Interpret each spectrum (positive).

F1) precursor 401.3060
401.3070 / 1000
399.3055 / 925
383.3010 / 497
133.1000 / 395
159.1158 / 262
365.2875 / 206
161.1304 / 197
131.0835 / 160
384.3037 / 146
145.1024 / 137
Ion formula probably C26H41O3+. RT 6.8 min.

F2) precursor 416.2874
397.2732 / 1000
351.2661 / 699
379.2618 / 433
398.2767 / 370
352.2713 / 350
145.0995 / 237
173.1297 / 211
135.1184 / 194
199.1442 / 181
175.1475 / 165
Neutral losses: CH2O2 + H2O to 352.2713. RT 5.6 min.

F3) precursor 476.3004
476.3018 / 1000 = C27H42NO6+ precursor
88.0388 / 744 = C3H6NO2+
371.2580 / 435 = C24H35O3+
389.2698 / 204 = C24H37O4+ (C3H5NO2 lost)
353.2459 / 172 = C24H33O2+
354.2522 / 143
173.1190 / 136 = C12H15N+•
325.2533 / 107 = C23H33O+
111.0786 / 102
390.2707 / 86
Ion formula probably C27H42NO6+. RT 3.9 min.
Candidates, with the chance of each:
Hydrocortamate, CCN(CC)CC(=O)OCC(=O)C1(O)CCC2C3CCC4=CC(=O)CCC4(C)C3C(O)CC21C as [M+H]+ 7%
CC(=O)OC(CC=C1CCC2C(C)(CCC3C(C)(C)CCCC32C)OC1=O)C1=CC(=O)OC1 as [M+NH4]+ 3%
something else 90%

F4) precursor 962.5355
357.2782 / 1000 = C24H37O2+
397.2756 / 408 = C23H41O3S+
392.3173 / 291
358.2774 / 234 = C20H40NO2S+
490.2812 / 231
398.2741 / 196
393.3170 / 145 = C25H45OS+
339.2755 / 128
488.3404 / 114 = C26H50NO5S+
155.0751 / 69
Ion formula probably C48H84NO14S2+. Another ion of the same compound would help confirm this. RT 4.6 min.

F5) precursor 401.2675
383.2572 / 1000 = C25H35O3+ (H2O lost)
337.2592 / 380
384.2596 / 221
365.2456 / 214 = C25H33O2+ (2 H2O lost)
319.2405 / 176 = C24H31+ (CH6O4 lost)
197.1329 / 146 = C15H17+
338.2576 / 132 = C24H34O+•
366.2608 / 116
377.0086 / 109
163.1478 / 107 = C12H19+
C25H37O4+; most likely C25H36O4 as [M+H]+. No structure assigned. RT 5.4 min.

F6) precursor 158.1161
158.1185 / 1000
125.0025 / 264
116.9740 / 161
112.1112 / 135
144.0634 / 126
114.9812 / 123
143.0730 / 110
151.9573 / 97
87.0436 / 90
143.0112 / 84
Neutral losses: CH2O2 to 112.1112. By mass alone: 112.1112 C7H14N+, 87.0436 C4H7O2+. RT 2.4 min.

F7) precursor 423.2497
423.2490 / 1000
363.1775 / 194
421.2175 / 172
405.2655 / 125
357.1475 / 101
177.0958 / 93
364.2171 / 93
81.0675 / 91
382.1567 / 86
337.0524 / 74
Unassigned. RT 5.4 min.

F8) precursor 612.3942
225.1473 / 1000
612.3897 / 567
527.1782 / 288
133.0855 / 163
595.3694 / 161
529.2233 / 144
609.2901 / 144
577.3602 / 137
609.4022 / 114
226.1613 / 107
Neutral losses: NH3 to 595.3694. RT 4.6 min.

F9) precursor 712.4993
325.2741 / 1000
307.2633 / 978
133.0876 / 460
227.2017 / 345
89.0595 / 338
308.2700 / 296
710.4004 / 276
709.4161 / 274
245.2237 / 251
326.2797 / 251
By mass alone: 89.0595 C4H9O2+. Possible markers: 89.0595 (polyethylene glycol unit). RT 6.7 min.

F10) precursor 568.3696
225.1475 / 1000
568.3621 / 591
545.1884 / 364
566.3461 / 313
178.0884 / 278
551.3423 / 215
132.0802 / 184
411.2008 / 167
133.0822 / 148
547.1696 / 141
Neutral losses: NH3 to 551.3423. By mass alone: 132.0802 C9H10N+. RT 4.5 min.

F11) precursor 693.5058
395.2570 / 1000
321.2420 / 766 = C20H33O3+
396.2594 / 234
322.2413 / 159
691.4429 / 147
690.4401 / 118
325.2736 / 96 = C20H37O3+
693.4965 / 70
171.1358 / 67
689.4446 / 66
Ion formula probably C42H70NaO6+. RT 6.7 min.

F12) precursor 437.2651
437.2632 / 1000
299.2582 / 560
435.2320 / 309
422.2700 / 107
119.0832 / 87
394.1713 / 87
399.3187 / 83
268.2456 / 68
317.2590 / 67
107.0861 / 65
Ion formula probably C21H42O7P+. A better scan would help confirm this. RT 5.5 min.

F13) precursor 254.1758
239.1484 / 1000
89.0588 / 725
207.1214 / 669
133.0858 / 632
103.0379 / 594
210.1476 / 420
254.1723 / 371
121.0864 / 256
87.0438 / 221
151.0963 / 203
By mass alone: 121.0864 C5H13O3+, 103.0379 C4H7O3+, 89.0588 C4H9O2+, 87.0438 C4H7O2+. Possible markers: 89.0588 (polyethylene glycol unit). RT 2.1 min.

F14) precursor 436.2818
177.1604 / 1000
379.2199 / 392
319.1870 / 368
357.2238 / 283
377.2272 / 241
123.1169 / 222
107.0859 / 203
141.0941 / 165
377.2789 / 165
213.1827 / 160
By mass alone: 123.1169 C9H15+, 107.0859 C8H11+. RT 5.8 min.

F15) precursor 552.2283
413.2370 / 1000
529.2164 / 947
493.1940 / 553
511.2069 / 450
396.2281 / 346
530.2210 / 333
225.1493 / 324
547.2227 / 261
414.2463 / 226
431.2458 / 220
Not annotated. RT 4.5 min.

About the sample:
Species: Homo sapiens
MS platform: maXis
Study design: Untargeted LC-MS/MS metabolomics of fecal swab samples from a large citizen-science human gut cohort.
Material: feces
Extract: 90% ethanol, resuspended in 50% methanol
Clinical group: healthy
Study: AmericanGut3K dataset
